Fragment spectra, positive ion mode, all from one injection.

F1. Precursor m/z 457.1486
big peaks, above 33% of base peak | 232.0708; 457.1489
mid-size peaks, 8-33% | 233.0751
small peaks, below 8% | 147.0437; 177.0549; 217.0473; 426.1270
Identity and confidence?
Ion C22H26NaO9+, likely [M+Na]+ of C22H26O9; structure open. Estimated probability 0.89. Eluted at 3.0 min.
Peak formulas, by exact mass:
457.1489: C22H26NaO9+ (precursor)
232.0708: C11H13NaO4+•
217.0473: C10H10NaO4+
177.0549: C10H9O3+
Possible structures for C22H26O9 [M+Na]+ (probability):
COc1cc(C(=O)C(CO)Oc2c(OC)cc(C=CCO)cc2OC)cc(OC)c1O (in silico), p=0.12
COc1cc(C(O)C(CO)Oc2c(OC)cc(C=CCO)cc2OC)cc2c1OCO2 (in silico), p=0.05
other, p=0.83

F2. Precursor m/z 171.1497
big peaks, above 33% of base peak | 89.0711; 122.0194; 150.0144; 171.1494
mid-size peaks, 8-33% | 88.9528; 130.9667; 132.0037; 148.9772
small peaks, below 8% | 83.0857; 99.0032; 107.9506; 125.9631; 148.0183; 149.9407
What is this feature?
Tentative composition C9H19N2O+. The call may need more than this one scan. Much of the strong signal is not assigned to this ion. Eluted at 3.0 min.

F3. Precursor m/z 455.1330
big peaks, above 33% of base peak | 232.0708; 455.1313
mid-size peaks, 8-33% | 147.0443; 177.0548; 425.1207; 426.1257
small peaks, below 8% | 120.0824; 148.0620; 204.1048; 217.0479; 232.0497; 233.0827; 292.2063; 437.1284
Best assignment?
Ion C22H24NaO9+, likely [M+Na]+ of C22H24O9; structure open. Another ion of the same compound would help confirm this. Estimated probability 0.87. Eluted at 3.0 min.
Peak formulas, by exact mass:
455.1313: C22H24NaO9+ (precursor)
425.1207: C21H22NaO8+ loss of CH2O
232.0708: C11H13NaO4+•
217.0479: C10H10NaO4+
177.0548: C10H9O3+
147.0443: C9H7O2+

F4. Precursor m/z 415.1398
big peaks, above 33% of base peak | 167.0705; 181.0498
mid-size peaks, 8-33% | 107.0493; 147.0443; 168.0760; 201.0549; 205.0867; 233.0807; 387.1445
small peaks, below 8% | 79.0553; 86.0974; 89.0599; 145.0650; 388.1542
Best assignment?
Composition C22H23O8+; not identified further. A better scan would help confirm this. Estimated probability 0.95. Eluted at 3.0 min.
Peak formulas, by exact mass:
387.1445: C21H23O7+ loss of CO
233.0807: C13H13O4+
205.0867: C12H13O3+
201.0549: C12H9O3+
181.0498: C9H9O4+
167.0705: C9H11O3+
147.0443: C9H7O2+
145.0650: C10H9O+
107.0493: C7H7O+
89.0599: C4H9O2+
79.0553: C6H7+
Possible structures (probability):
COc1cc(C=C(C=O)C(C=O)=Cc2cc(OC)c(O)c(OC)c2)cc(OC)c1O as [M+H]+, p=0.17
C=C(C(=O)c1cc(OC)c(O)c(OC)c1)C(CO)C(=O)c1cc(OC)c(O)c(OC)c1 as [M+H-H2O]+, p=0.07
COc1cc(C2OC(=O)C3C(c4cc(OC)c(O)c(OC)c4)OCC23)cc(OC)c1O as [M+H-H2O]+ (in silico), p=0.04
other, p=0.72

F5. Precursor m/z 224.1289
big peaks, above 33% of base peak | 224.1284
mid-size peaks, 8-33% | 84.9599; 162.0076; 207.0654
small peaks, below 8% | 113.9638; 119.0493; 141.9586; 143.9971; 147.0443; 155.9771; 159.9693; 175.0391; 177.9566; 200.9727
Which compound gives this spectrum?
Tentative composition C12H18NO3+. The call may need more than this one scan. Eluted at 3.0 min.

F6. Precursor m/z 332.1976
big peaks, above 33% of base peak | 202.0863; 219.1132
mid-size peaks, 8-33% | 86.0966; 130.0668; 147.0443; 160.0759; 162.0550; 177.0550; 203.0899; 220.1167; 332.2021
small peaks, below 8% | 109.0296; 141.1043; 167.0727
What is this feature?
Tentatively COC(=O)C(Cc1c[nH]c2ccccc12)NC(=O)C(N)CC(C)C or a related isomer (C18H25N3O3, [M+H]+). Class: Carboxylic acids and derivatives. Estimated probability 0.57. Eluted at 3.0 min.
Peak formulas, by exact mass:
219.1132: C12H15N2O2+
202.0863: C12H12NO2+
177.0550: C10H9O3+
162.0550: C9H8NO2+
160.0759: C10H10NO+
147.0443: C9H7O2+
109.0296: C6H5O2+
86.0966: C5H12N+
Possible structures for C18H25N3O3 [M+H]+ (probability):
COC(=O)C(Cc1c[nH]c2ccccc12)NC(=O)C(N)CC(C)C, p=0.57
CCC(C)C(N)C(=O)NC(Cc1c[nH]c2ccccc12)C(=O)OC, p=0.18
other, p=0.25

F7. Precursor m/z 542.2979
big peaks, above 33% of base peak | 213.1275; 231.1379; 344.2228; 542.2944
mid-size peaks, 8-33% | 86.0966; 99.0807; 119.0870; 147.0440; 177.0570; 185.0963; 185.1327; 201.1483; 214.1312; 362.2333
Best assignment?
Precursor loses C6H12O6 to 362.2333. Fragments with one fitting formula: 86.0966 C5H12N+. Eluted at 3.0 min.

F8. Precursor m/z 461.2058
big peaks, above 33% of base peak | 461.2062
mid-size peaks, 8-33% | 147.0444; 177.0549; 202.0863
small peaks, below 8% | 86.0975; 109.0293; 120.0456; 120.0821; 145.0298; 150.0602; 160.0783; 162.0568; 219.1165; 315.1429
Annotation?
Fragments with one fitting formula: 109.0293 C6H5O2+, 86.0975 C5H12N+. Eluted at 3.0 min.

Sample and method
Source: Zea mays
Acquired on: Q-Exactive
Preparation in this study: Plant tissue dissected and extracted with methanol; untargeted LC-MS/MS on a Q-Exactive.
Study design: Corn tissue was incubated with Bacillus subtilis and compared with untreated control corn. Plant tissues were dissected and extracted with methanol for untargeted LC-MS/MS profiling, with samples arranged in multi-well plates.
Sample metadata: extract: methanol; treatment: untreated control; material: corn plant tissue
Title: Corn-Bacillus Interaction V
Keywords: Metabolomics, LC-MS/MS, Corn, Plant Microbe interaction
